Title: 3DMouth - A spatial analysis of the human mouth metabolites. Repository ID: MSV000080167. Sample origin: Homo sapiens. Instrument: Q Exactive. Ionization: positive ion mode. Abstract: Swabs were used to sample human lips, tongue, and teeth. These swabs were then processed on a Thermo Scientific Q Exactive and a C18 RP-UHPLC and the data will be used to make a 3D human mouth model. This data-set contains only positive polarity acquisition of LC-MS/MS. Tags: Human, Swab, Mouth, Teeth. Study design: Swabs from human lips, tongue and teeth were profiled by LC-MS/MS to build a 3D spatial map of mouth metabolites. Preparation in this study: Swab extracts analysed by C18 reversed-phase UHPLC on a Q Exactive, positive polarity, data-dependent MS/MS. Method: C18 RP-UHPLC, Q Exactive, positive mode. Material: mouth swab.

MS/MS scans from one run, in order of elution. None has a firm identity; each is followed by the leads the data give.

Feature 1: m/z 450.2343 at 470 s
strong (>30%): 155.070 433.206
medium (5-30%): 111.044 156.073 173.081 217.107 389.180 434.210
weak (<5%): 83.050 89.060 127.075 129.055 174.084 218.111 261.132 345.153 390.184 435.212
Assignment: [M+NH4]+ of C20H32O10, probably 1,4,7,14,17,20-hexaoxacyclohexacosane-8,13,21,26-tetrone, O=C1CCCCC(=O)OCCOCCOC(=O)CCCCC(=O)OCCOCCO1.
Ranked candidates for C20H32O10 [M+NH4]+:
1,4,7,14,17,20-hexaoxacyclohexacosane-8,13,21,26-tetrone, O=C1CCCCC(=O)OCCOCCOC(=O)CCCCC(=O)OCCOCCO1 0.74
none of these 0.26
Peak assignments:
m/z 433.206 C20H33O10+ (NH3 lost)
m/z 389.180 C18H29O9+ (C2H7NO lost)
m/z 217.107 C10H17O5+
m/z 129.055 C6H9O3+
m/z 111.044 C6H7O2+
m/z 83.050 C5H7O+

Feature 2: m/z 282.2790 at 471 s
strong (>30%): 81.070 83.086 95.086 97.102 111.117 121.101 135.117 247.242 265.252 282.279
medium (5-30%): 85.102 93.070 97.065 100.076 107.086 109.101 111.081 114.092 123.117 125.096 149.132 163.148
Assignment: A weak lead: FA 18:1 amide, C18H35NO, [M+H]+.
Peak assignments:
m/z 282.279 C18H36NO+ precursor
m/z 265.252 C18H33O+ (NH3 lost)
m/z 247.242 C18H31+ (H2O + NH3 lost)
m/z 149.132 C11H17+
m/z 135.117 C10H15+
m/z 125.096 C8H13O+
m/z 123.117 C9H15+
m/z 121.101 C9H13+
m/z 114.092 C6H12NO+
m/z 111.117 C8H15+
m/z 111.081 C7H11O+
m/z 109.101 C8H13+
m/z 107.086 C8H11+
m/z 100.076 C5H10NO+
m/z 97.102 C7H13+
m/z 97.065 C6H9O+
m/z 95.086 C7H11+
m/z 93.070 C7H9+
m/z 85.102 C6H13+
m/z 83.086 C6H11+
m/z 81.070 C6H9+

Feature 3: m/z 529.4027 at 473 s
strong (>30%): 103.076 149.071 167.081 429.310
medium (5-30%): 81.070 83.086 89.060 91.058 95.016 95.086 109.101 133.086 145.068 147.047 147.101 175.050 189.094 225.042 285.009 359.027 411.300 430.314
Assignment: Low-mass fragments fit 89.060 C4H9O2+, 83.086 C6H11+. Commonly read as 89.060 (polyethylene glycol unit), though other structures fit. No formula scored well. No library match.

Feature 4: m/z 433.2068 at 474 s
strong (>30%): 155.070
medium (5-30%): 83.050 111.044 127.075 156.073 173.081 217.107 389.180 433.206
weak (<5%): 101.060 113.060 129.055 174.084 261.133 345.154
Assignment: [M+H]+ of C20H32O10; best candidate, uncertain: 1,4,7,14,17,20-hexaoxacyclohexacosane-8,13,21,26-tetrone, O=C1CCCCC(=O)OCCOCCOC(=O)CCCCC(=O)OCCOCCO1. Class: Carboxylic acids and derivatives.
Ranked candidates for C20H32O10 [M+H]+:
1,4,7,14,17,20-hexaoxacyclohexacosane-8,13,21,26-tetrone, O=C1CCCCC(=O)OCCOCCOC(=O)CCCCC(=O)OCCOCCO1 0.67
none of these 0.33
Peak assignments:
m/z 433.206 C20H33O10+ precursor
m/z 389.180 C18H29O9+ (C2H4O lost)
m/z 217.107 C10H17O5+
m/z 127.075 C7H11O2+
m/z 111.044 C6H7O2+
m/z 83.050 C5H7O+

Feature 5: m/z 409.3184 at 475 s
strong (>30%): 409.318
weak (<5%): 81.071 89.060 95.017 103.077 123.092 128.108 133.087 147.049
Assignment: Ion formula C25H42N2NaO+; adduct and structure open. This ion alone may not settle the call.

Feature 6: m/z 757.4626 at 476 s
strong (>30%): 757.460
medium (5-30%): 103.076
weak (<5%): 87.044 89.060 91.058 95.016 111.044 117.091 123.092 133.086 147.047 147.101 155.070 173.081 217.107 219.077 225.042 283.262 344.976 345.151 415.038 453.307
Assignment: Low-mass fragments fit 89.060 C4H9O2+, 87.044 C4H7O2+. Commonly read as 89.060 (polyethylene glycol unit), though other structures fit. No formula scored well. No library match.

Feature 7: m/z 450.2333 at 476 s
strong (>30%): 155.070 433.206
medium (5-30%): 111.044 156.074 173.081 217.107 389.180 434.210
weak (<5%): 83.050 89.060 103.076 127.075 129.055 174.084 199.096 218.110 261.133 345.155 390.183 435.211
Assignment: [M+NH4]+ of C20H32O10, probably 1,4,7,14,17,20-hexaoxacyclohexacosane-8,13,21,26-tetrone, O=C1CCCCC(=O)OCCOCCOC(=O)CCCCC(=O)OCCOCCO1.
Ranked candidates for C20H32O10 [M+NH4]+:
1,4,7,14,17,20-hexaoxacyclohexacosane-8,13,21,26-tetrone, O=C1CCCCC(=O)OCCOCCOC(=O)CCCCC(=O)OCCOCCO1 0.74
none of these 0.26
Peak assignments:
m/z 433.206 C20H33O10+ (NH3 lost)
m/z 389.180 C18H29O9+ (C2H7NO lost)
m/z 217.107 C10H17O5+
m/z 111.044 C6H7O2+
m/z 83.050 C5H7O+

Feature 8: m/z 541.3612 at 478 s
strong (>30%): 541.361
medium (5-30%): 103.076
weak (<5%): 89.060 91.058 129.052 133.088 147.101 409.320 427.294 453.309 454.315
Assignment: Neutral losses: C5H8O4 to 409.320. Low-mass fragments fit 89.060 C4H9O2+. Commonly read as 89.060 (polyethylene glycol unit), though other structures fit. Candidate ion formulas, none certain: C27H49N4O7+ (score 0.10, explains 93%). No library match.
